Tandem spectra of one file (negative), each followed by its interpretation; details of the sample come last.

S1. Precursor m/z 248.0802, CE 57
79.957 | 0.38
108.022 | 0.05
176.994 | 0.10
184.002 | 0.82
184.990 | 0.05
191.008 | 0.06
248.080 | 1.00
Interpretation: Likely multiply charged ion. This ion alone may not settle the call. tR 314 s.

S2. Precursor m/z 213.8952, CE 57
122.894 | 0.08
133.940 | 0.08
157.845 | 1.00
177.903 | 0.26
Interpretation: Likely inorganic or metal-containing ion. tR 343 s.

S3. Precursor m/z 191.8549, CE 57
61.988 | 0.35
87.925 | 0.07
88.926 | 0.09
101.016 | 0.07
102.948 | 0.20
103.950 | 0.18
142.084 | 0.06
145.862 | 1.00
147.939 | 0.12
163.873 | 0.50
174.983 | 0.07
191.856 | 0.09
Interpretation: Likely inorganic or metal-containing ion. tR 312 s.

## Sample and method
Acquired on: Thermo Q Exactive HF hybrid Orbitrap
Study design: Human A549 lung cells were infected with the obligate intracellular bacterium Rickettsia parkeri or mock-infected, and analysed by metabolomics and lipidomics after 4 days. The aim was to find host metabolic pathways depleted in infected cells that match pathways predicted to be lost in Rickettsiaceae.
Run type: blank
Project: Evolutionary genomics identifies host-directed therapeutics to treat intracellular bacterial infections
